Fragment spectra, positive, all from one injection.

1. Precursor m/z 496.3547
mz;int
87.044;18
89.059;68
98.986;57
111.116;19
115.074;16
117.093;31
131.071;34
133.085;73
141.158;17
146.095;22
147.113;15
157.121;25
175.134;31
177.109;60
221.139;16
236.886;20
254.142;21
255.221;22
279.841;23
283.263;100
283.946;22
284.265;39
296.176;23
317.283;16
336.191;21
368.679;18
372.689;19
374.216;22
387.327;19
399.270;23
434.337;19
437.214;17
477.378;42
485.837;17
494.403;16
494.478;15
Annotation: Fragments with one fitting formula: 111.116 C8H15+, 89.059 C4H9O2+, 87.044 C4H7O2+. Possible markers: 89.059 (polyethylene glycol unit). RT = 461 s

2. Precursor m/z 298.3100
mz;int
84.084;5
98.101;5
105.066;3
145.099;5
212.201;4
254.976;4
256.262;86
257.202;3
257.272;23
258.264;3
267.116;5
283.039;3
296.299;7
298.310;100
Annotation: Composition C19H40NO+; not identified further. This scan alone may not settle the call. (p = 0.97). RT = 475 s.
Ranked candidates for C19H39NO [M+H]+: Palmitoylisopropylamide, CCCCCCCCCCCCCCCC(=O)NC(C)C, p=0.08 | Hexadecanoic acid propylamide, CCCCCCCCCCCCCCCC(=O)NCCC, p=0.04 | none of these, p=0.88
Assigned peaks: 298.310 = C19H40NO+ (precursor) | 256.262 = C16H34NO+ (loss of C3H6) | 212.201 = C13H26NO+ (loss of C6H14)

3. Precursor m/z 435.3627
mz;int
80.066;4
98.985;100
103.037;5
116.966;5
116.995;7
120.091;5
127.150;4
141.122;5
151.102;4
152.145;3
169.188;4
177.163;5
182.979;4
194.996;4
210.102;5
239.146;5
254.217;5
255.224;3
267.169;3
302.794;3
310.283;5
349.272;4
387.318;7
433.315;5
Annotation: [M+H]+ of C24H51O4P; best candidate, uncertain: Tris(2-ethylhexyl)phosphate, CCCCC(CC)COP(=O)(OCC(CC)CCCC)OCC(CC)CCCC. Likely class: Organic phosphoric acids and derivatives. (p = 0.63). RT = 471 s.
Ranked candidates for C24H51O4P [M+H]+: Tris(2-ethylhexyl)phosphate, CCCCC(CC)COP(=O)(OCC(CC)CCCC)OCC(CC)CCCC, p=0.63 | dodecyl dihexyl phosphate, CCCCCCCCCCCCOP(=O)(OCCCCCC)OCCCCCC, p=0.05 | none of these, p=0.32
Assigned peaks: 177.163 = C13H21+ | 98.985 = H4O4P+

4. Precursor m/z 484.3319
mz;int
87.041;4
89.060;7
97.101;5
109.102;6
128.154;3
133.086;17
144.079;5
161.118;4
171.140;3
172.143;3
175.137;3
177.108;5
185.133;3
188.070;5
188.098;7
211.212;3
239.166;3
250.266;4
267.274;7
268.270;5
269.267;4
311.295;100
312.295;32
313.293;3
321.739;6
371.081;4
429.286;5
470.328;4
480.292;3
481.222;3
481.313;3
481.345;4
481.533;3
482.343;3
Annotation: Fragments with one fitting formula: 109.102 C8H13+, 89.060 C4H9O2+. RT = 476 s

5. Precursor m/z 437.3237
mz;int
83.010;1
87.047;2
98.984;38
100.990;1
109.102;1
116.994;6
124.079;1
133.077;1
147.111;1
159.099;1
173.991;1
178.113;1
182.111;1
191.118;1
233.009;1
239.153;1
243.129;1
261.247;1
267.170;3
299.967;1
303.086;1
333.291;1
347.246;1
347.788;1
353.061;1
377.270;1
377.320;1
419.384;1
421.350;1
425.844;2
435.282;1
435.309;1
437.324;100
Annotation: Best ion formula, uncertain: C24H46NaO5+. This ion alone may not settle the call. (p = 0.63). RT = 465 s

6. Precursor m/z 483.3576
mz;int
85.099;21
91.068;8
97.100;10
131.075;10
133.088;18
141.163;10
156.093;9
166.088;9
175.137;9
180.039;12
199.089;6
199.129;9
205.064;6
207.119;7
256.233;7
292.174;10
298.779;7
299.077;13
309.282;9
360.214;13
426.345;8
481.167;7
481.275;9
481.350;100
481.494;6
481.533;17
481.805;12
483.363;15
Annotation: Fragments with one fitting formula: 141.163 C10H21+, 97.100 C7H13+. RT = 461 s

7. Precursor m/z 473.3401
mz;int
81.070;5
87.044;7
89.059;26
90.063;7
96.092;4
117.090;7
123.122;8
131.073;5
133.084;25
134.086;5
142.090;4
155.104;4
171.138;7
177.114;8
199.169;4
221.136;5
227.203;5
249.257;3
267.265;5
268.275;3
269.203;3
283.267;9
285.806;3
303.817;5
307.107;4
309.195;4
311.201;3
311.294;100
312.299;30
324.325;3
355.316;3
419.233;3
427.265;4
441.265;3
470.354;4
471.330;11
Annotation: Fragments with one fitting formula: 171.138 C10H19O2+, 89.059 C4H9O2+, 87.044 C4H7O2+, 81.070 C6H9+. Possible markers: 89.059 (polyethylene glycol unit). RT = 475 s

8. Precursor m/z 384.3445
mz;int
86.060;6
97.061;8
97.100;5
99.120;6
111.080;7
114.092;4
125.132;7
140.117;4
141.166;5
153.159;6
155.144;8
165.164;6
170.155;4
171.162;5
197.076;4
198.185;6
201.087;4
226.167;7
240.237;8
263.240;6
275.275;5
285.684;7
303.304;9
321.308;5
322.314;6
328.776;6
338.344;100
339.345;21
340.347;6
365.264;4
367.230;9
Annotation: Composition C23H46NO3+; not identified further. This scan alone may not settle the call. RT = 464 s

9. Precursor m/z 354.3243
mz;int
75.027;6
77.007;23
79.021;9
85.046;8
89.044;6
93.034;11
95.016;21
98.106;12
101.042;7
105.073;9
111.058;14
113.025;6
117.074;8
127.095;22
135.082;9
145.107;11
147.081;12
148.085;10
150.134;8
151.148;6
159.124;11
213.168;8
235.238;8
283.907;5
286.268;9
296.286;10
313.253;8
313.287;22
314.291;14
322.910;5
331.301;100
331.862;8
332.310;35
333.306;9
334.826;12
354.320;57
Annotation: Fragments with one fitting formula: 151.148 C11H19+, 93.034 C6H5O+. RT = 469 s

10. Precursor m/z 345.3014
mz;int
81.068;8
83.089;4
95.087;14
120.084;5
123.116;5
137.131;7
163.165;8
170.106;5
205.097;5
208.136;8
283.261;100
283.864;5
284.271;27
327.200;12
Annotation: Composition C20H41O4+; not identified further. This scan alone may not settle the call. RT = 461 s

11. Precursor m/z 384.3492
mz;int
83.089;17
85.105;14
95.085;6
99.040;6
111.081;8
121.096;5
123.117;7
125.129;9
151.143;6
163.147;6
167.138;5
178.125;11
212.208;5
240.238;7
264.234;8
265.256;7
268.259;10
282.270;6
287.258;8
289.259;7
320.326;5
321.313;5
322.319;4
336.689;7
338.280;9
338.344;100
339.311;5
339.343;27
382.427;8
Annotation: Composition C23H46NO3+; not identified further. This scan alone may not settle the call. RT = 462 s

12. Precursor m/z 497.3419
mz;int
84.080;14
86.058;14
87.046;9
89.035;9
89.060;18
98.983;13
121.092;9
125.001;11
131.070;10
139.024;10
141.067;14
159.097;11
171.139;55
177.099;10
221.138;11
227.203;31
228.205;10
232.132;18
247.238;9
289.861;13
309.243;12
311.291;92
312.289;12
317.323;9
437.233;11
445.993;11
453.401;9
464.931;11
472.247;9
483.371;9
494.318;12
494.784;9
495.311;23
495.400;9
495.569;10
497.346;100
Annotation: Fragments with one fitting formula: 89.060 C4H9O2+, 84.080 C5H10N+. Possible markers: 89.060 (polyethylene glycol unit). RT = 473 s

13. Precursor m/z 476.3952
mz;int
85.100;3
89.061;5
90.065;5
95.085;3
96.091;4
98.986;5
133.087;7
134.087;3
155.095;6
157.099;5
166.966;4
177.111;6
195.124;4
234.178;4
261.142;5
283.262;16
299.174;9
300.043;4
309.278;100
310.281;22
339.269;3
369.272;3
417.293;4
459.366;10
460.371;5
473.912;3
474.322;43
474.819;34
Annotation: Likely formula C26H50O6 ([M+NH4]+, ion C26H54NO6+). Some main peaks are unassigned, so the spectrum may be mixed. RT = 463 s

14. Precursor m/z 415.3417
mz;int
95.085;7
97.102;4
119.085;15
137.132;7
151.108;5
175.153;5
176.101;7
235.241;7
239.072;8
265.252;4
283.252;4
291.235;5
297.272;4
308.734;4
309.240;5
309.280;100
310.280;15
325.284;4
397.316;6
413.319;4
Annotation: [M+H]+ of C24H46O5; a weak lead is 2-[2-(2-hydroxyethoxy)ethoxy]ethyl (Z)-octadec-9-enoate, CCCCCCCCC=CCCCCCCCC(=O)OCCOCCOCCO or something close to it. Likely class: Fatty Acyls. This scan alone may not settle the call. (p = 0.55). RT = 466 s.
Ranked candidates for C24H46O5 [M+H]+: 2-[2-(2-hydroxyethoxy)ethoxy]ethyl (Z)-octadec-9-enoate, CCCCCCCCC=CCCCCCCCC(=O)OCCOCCOCCO, p=0.55 | none of these, p=0.45
Assigned peaks: 309.280 = C20H37O2+ | 235.241 = C17H31+ | 137.132 = C10H17+ | 119.085 = C9H11+ | 95.085 = C7H11+

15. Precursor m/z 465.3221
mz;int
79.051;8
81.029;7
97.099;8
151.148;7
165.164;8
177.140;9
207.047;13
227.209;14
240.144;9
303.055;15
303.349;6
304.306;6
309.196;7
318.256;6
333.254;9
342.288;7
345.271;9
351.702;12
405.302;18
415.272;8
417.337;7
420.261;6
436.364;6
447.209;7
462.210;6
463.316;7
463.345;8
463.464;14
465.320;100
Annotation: Best ion formula, uncertain: C27H45O6+. This scan alone may not settle the call. RT = 465 s

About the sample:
Species: Homo sapiens
MS platform: maXis
Study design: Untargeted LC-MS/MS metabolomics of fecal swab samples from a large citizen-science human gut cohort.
Material: feces
Extract: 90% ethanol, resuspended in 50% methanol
Clinical group: unhealthy (not otherwise specified)
Project: AmericanGut3K dataset
